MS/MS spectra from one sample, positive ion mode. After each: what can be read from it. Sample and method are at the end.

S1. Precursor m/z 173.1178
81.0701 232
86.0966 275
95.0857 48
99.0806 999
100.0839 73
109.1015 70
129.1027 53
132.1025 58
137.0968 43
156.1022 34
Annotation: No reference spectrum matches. No confident formula. By mass alone: 132.1025 C6H14NO2+, 129.1027 C6H13N2O+, 109.1015 C8H13+, 99.0806 C6H11O+, 81.0701 C6H9+. Elutes at 1.6 min.

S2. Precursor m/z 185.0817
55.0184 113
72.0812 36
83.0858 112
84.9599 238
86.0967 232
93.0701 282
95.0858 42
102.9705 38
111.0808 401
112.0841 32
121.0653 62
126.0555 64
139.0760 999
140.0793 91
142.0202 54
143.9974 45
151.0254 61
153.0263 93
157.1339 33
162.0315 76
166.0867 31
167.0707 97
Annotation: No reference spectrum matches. No confident formula. Neutral losses: CH2O2 to 139.0760, C2H2O3 to 111.0808. By mass alone: 139.0760 C8H11O2+, 126.0555 C6H8NO2+, 121.0653 C8H9O+, 111.0808 C7H11O+, 93.0701 C7H9+, 83.0858 C6H11+, 55.0184 C3H3O+. Elutes at 1.7 min.

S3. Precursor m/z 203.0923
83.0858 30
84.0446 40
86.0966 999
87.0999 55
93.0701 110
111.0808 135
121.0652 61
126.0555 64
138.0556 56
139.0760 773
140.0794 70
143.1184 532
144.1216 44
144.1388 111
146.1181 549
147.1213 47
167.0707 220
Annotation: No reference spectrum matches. No confident formula. Neutral losses: 2 H2O to 167.0707, CH2O2 + H2O to 139.0760. By mass alone: 139.0760 C8H11O2+, 138.0556 C7H8NO2+, 126.0555 C6H8NO2+, 111.0808 C7H11O+, 93.0701 C7H9+. Elutes at 1.7 min.

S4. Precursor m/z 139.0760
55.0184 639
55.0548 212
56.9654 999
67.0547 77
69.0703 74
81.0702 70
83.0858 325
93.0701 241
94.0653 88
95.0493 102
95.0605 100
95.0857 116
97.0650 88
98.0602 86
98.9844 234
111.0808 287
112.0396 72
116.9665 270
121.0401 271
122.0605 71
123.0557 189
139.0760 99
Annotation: Ion formula C8H11O2+; adduct and structure open. Elutes at 1.7 min.

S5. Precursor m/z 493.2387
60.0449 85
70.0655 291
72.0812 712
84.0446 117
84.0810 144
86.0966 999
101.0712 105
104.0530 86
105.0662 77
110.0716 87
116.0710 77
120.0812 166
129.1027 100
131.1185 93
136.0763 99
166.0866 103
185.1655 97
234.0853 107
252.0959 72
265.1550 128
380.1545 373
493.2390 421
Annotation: Ion formula probably C20H34N6NaO7+. Elutes at 1.7 min.
Annotated peaks: 493.2390 C20H34N6NaO7+ (precursor) | 380.1545 C14H23N5NaO6+ | 265.1550 C14H21N2O3+ | 252.0959 C9H15N3NaO4+ | 234.0853 C9H13N3NaO3+ | 185.1655 C10H21N2O+ | 166.0866 C9H12NO2+ | 136.0763 C8H10NO+ | 131.1185 C6H15N2O+ | 129.1027 C6H13N2O+ | 120.0812 C8H10N+ | 116.0710 C5H10NO2+ | 110.0716 C5H8N3+ | 105.0662 C3H9N2O2+ | 101.0712 C4H9N2O+ | 86.0966 C5H12N+ | 84.0810 C5H10N+ | 84.0446 C4H6NO+ | 72.0812 C4H10N+ | 70.0655 C4H8N+ | 60.0449 C2H6NO+

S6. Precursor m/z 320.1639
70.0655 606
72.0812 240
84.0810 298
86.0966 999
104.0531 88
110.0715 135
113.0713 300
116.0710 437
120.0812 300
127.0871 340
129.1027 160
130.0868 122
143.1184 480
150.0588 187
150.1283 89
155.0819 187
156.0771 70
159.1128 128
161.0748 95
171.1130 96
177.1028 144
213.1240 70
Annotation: Ion formula probably C13H26N3O4S+. Elutes at 1.9 min.
Chance of each structure for C13H25N3O4S [M+H]+: Gly-Met-Ile, CCC(C)C(NC(=O)C(CCSC)NC(=O)CN)C(=O)O: 0.12 | not listed: 0.88
Annotated peaks: 213.1240 C10H17N2O3+ | 177.1028 C10H13N2O+ | 171.1130 C8H15N2O2+ | 161.0748 C6H13N2OS+ | 159.1128 C7H15N2O2+ | 156.0771 C6H10N3O2+ | 155.0819 C7H11N2O2+ | 150.1283 C10H16N+ | 150.0588 C5H12NO2S+ | 143.1184 C7H15N2O+ | 130.0868 C6H12NO2+ | 129.1027 C6H13N2O+ | 127.0871 C6H11N2O+ | 120.0812 C8H10N+ | 116.0710 C5H10NO2+ | 113.0713 C5H9N2O+ | 110.0715 C5H8N3+ | 104.0531 C4H10NS+ | 86.0966 C5H12N+ | 84.0810 C5H10N+ | 72.0812 C4H10N+ | 70.0655 C4H8N+

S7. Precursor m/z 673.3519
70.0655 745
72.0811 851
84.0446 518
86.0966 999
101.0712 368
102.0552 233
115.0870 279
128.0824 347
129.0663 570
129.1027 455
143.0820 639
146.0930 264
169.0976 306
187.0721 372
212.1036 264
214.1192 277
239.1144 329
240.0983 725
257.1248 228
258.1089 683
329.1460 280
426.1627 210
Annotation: Ion C28H49N8O11+, likely [M+H]+ of C28H48N8O11; structure open. A better scan would help confirm this. Elutes at 1.9 min.
Annotated peaks: 426.1627 C17H24N5O8+ | 258.1089 C10H16N3O5+ | 240.0983 C10H14N3O4+ | 239.1144 C10H15N4O3+ | 214.1192 C9H16N3O3+ | 212.1036 C9H14N3O3+ | 187.0721 C7H11N2O4+ | 169.0976 C8H13N2O2+ | 146.0930 C5H12N3O2+ | 143.0820 C6H11N2O2+ | 129.1027 C6H13N2O+ | 129.0663 C5H9N2O2+ | 128.0824 C5H10N3O+ | 115.0870 C5H11N2O+ | 102.0552 C4H8NO2+ | 101.0712 C4H9N2O+ | 86.0966 C5H12N+ | 84.0446 C4H6NO+ | 72.0811 C4H10N+ | 70.0655 C4H8N+

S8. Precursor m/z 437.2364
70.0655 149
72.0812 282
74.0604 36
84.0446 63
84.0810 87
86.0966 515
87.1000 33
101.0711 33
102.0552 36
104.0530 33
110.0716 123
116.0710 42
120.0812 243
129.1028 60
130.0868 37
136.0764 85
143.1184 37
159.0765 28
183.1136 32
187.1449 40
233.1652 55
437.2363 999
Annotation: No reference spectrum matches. Candidate ion formulas, none certain: C16H33N6O8+ (94% of fragment height). By mass alone: 159.0765 C6H11N2O3+, 143.1184 C7H15N2O+, 136.0764 C8H10NO+, 130.0868 C6H12NO2+, 129.1028 C6H13N2O+, 120.0812 C8H10N+, 116.0710 C5H10NO2+, 110.0716 C5H8N3+, 102.0552 C4H8NO2+, 101.0711 C4H9N2O+, 86.0966 C5H12N+, 84.0810 C5H10N+, 84.0446 C4H6NO+, 74.0604 C3H8NO+, 72.0812 C4H10N+, 70.0655 C4H8N+. Often a marker: 136.0764 (tyrosine immonium), 120.0812 (phenylalanine immonium), 110.0716 (histidine immonium); isomers are possible. Elutes at 2.1 min.

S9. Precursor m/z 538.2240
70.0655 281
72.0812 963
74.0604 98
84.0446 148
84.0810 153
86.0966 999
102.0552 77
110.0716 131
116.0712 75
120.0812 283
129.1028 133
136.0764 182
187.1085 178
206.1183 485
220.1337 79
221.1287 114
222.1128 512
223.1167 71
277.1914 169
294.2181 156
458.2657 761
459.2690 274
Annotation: Ion formula probably C25H36N3O8S+. Elutes at 2.1 min.
Annotated peaks: 458.2657 C25H36N3O5+ | 294.2181 C16H28N3O2+ | 277.1914 C16H25N2O2+ | 222.1128 C12H16NO3+ | 221.1287 C12H17N2O2+ | 220.1337 C13H18NO2+ | 206.1183 C12H16NO2+ | 187.1085 C8H15N2O3+ | 136.0764 C8H10NO+ | 129.1028 C6H13N2O+ | 120.0812 C8H10N+ | 116.0712 C5H10NO2+ | 110.0716 C5H8N3+ | 102.0552 C4H8NO2+ | 86.0966 C5H12N+ | 84.0810 C5H10N+ | 84.0446 C4H6NO+ | 74.0604 C3H8NO+ | 72.0812 C4H10N+ | 70.0655 C4H8N+

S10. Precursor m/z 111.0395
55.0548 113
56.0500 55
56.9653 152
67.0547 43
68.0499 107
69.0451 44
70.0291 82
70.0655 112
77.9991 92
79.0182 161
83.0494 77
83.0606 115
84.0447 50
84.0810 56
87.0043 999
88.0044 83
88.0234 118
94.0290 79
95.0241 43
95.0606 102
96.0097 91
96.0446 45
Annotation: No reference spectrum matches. No confident formula. Elutes at 2.3 min.

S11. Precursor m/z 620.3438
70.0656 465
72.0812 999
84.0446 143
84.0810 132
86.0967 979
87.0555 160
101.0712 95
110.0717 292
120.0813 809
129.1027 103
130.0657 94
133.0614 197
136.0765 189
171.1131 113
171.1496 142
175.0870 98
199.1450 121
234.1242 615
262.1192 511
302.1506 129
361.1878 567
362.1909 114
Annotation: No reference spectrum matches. No confident formula. By mass alone: 171.1496 C9H19N2O+, 171.1131 C8H15N2O2+, 136.0765 C8H10NO+, 130.0657 C9H8N+, 129.1027 C6H13N2O+, 120.0813 C8H10N+, 110.0717 C5H8N3+, 101.0712 C4H9N2O+, 87.0555 C3H7N2O+, 86.0967 C5H12N+, 84.0810 C5H10N+, 84.0446 C4H6NO+, 72.0812 C4H10N+, 70.0656 C4H8N+. Often a marker: 136.0765 (tyrosine immonium), 120.0813 (phenylalanine immonium), 110.0717 (histidine immonium); isomers are possible. Elutes at 2.4 min.

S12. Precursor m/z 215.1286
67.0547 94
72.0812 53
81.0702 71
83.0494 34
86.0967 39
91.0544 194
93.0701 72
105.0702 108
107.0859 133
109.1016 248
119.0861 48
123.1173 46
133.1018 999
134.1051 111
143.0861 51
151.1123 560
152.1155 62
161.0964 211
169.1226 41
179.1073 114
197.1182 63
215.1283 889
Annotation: A weak lead: FA 11:2;O2, C11H18O4, [M+H]+. Elutes at 2.4 min.
Annotated peaks: 215.1283 C11H19O4+ (precursor) | 197.1182 C11H17O3+ | 179.1073 C11H15O2+ | 169.1226 C10H17O2+ | 161.0964 C11H13O+ | 151.1123 C10H15O+ | 143.0861 C11H11+ | 133.1018 C10H13+ | 123.1173 C9H15+ | 119.0861 C9H11+ | 109.1016 C8H13+ | 107.0859 C8H11+ | 105.0702 C8H9+ | 93.0701 C7H9+ | 91.0544 C7H7+ | 81.0702 C6H9+ | 67.0547 C5H7+

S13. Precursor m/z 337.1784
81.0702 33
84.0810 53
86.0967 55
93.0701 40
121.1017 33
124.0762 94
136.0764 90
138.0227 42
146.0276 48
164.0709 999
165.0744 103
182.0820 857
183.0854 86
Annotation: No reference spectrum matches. No confident formula. By mass alone: 136.0764 C8H10NO+, 124.0762 C7H10NO+, 86.0967 C5H12N+, 84.0810 C5H10N+. Elutes at 2.6 min.

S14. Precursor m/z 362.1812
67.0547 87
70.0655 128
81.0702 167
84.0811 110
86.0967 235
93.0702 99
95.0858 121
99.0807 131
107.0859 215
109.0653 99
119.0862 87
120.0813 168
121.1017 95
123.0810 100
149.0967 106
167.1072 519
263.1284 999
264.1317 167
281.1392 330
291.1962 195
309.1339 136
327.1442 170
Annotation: Ion formula probably C16H28NO8+. Elutes at 2.7 min.
Annotated peaks: 327.1442 C16H23O7+ | 309.1339 C16H21O6+ | 281.1392 C15H21O5+ | 263.1284 C15H19O4+ | 167.1072 C10H15O2+ | 149.0967 C10H13O+ | 123.0810 C8H11O+ | 119.0862 C9H11+ | 109.0653 C7H9O+ | 107.0859 C8H11+ | 99.0807 C6H11O+ | 95.0858 C7H11+ | 93.0702 C7H9+ | 81.0702 C6H9+ | 67.0547 C5H7+

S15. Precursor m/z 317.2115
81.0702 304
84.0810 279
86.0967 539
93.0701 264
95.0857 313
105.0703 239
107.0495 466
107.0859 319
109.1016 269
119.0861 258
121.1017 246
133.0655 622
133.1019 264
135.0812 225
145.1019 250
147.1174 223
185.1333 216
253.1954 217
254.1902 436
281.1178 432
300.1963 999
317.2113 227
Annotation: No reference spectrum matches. No confident formula. Neutral losses: CH2O2 + H2O to 253.1954. By mass alone: 147.1174 C11H15+, 145.1019 C11H13+, 135.0812 C9H11O+, 133.1019 C10H13+, 119.0861 C9H11+, 109.1016 C8H13+, 107.0859 C8H11+, 107.0495 C7H7O+, 105.0703 C8H9+, 95.0857 C7H11+, 93.0701 C7H9+, 86.0967 C5H12N+, 84.0810 C5H10N+, 81.0702 C6H9+. Often a marker: 86.0967 (leucine or isoleucine immonium), 84.0810 (lysine or pipecolate immonium); isomers are possible. Elutes at 2.8 min.

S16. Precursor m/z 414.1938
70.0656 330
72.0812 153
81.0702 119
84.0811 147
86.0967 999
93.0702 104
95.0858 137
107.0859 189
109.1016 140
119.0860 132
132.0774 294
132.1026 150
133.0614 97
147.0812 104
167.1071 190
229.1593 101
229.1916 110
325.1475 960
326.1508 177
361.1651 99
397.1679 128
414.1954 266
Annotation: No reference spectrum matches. No confident formula. Neutral losses: NH3 to 397.1679. By mass alone: 132.1026 C6H14NO2+, 119.0860 C9H11+, 109.1016 C8H13+, 107.0859 C8H11+, 95.0858 C7H11+, 93.0702 C7H9+, 86.0967 C5H12N+, 84.0811 C5H10N+, 81.0702 C6H9+, 72.0812 C4H10N+, 70.0656 C4H8N+. Often a marker: 86.0967 (leucine or isoleucine immonium), 70.0656 (proline immonium); isomers are possible. Elutes at 3.0 min.

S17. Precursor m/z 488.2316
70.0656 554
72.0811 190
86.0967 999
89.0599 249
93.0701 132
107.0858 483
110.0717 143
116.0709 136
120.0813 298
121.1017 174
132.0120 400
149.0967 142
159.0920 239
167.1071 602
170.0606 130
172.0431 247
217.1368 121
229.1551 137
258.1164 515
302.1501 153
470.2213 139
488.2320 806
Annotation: Ion formula probably C23H38NO8S+. Elutes at 3.1 min.
Annotated peaks: 488.2320 C23H38NO8S+ (precursor) | 470.2213 C23H36NO7S+ | 258.1164 C12H20NO3S+ | 172.0431 C7H10NO2S+ | 170.0606 C11H8NO+ | 167.1071 C10H15O2+ | 149.0967 C10H13O+ | 132.0120 C4H6NO2S+ | 120.0813 C8H10N+ | 116.0709 C5H10NO2+ | 107.0858 C8H11+ | 93.0701 C7H9+ | 89.0599 C4H9O2+ | 86.0967 C5H12N+ | 72.0811 C4H10N+ | 70.0656 C4H8N+

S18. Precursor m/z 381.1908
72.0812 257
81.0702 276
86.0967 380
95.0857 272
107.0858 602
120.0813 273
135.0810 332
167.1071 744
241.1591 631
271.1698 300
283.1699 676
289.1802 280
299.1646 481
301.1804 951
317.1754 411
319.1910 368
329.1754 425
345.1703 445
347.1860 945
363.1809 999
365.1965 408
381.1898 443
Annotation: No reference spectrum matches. No confident formula. Neutral losses: H2O to 363.1809, 2 H2O to 345.1703, CH2O2 + H2O to 317.1754. By mass alone: 135.0810 C9H11O+, 120.0813 C8H10N+, 107.0858 C8H11+, 95.0857 C7H11+, 86.0967 C5H12N+, 81.0702 C6H9+, 72.0812 C4H10N+. Often a marker: 120.0813 (phenylalanine immonium), 86.0967 (leucine or isoleucine immonium); isomers are possible. Elutes at 3.1 min.

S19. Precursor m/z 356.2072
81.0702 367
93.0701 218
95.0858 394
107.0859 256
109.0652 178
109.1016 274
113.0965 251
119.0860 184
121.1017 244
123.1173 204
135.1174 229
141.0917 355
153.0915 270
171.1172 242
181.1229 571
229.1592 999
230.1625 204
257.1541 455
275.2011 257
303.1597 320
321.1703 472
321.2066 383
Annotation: Ion formula probably C18H30NO6+. The call may need more than this one scan. Elutes at 3.2 min.
Annotated peaks: 321.1703 C18H25O5+ | 303.1597 C18H23O4+ | 257.1541 C17H21O2+ | 229.1592 C16H21O+ | 181.1229 C11H17O2+ | 171.1172 C13H15+ | 153.0915 C9H13O2+ | 141.0917 C8H13O2+ | 135.1174 C10H15+ | 123.1173 C9H15+ | 119.0860 C9H11+ | 113.0965 C7H13O+ | 109.1016 C8H13+ | 109.0652 C7H9O+ | 107.0859 C8H11+ | 95.0858 C7H11+ | 93.0701 C7H9+ | 81.0702 C6H9+

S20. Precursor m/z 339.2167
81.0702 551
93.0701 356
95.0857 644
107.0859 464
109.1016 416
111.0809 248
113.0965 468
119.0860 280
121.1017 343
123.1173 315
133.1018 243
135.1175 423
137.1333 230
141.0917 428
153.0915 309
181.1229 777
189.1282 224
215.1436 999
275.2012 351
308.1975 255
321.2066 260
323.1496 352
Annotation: Ion formula probably C19H31O5+. Elutes at 3.2 min.
Annotated peaks: 321.2066 C19H29O4+ | 275.2012 C18H27O2+ | 189.1282 C13H17O+ | 181.1229 C11H17O2+ | 153.0915 C9H13O2+ | 141.0917 C8H13O2+ | 137.1333 C10H17+ | 135.1175 C10H15+ | 133.1018 C10H13+ | 123.1173 C9H15+ | 119.0860 C9H11+ | 113.0965 C7H13O+ | 111.0809 C7H11O+ | 109.1016 C8H13+ | 107.0859 C8H11+ | 95.0857 C7H11+ | 93.0701 C7H9+ | 81.0702 C6H9+

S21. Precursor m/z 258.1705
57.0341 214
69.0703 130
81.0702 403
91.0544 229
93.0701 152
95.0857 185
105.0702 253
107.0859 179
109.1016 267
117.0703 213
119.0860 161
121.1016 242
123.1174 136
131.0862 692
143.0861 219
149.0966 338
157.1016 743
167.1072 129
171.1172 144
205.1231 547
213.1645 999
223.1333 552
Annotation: Ion C13H24NO4+, likely [M+NH4]+ of C13H20O4; structure open. Elutes at 3.4 min.
Annotated peaks: 223.1333 C13H19O3+ | 205.1231 C13H17O2+ | 167.1072 C10H15O2+ | 157.1016 C12H13+ | 149.0966 C10H13O+ | 143.0861 C11H11+ | 131.0862 C10H11+ | 123.1174 C9H15+ | 119.0860 C9H11+ | 117.0703 C9H9+ | 109.1016 C8H13+ | 107.0859 C8H11+ | 105.0702 C8H9+ | 95.0857 C7H11+ | 93.0701 C7H9+ | 91.0544 C7H7+ | 81.0702 C6H9+ | 69.0703 C5H9+ | 57.0341 C3H5O+

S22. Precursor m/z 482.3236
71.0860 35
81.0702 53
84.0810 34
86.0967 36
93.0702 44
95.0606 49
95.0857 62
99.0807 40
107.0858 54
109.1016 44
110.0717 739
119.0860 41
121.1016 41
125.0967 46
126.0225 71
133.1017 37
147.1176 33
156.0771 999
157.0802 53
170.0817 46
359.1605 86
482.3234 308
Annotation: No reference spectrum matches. Candidate ion formulas, none certain: C25H44N3O6+ (86% of fragment height). By mass alone: 156.0771 C6H10N3O2+, 110.0717 C5H8N3+, 107.0858 C8H11+, 95.0857 C7H11+, 81.0702 C6H9+. Often a marker: 110.0717 (histidine immonium); isomers are possible. Elutes at 3.4 min.

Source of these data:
Species: Mus musculus
MS platform: Q Exactive
Preparation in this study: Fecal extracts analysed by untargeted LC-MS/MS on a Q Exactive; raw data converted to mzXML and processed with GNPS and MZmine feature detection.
Sample metadata: material: feces
Dataset: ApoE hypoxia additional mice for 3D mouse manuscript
Keywords: bile acids, murine
MassIVE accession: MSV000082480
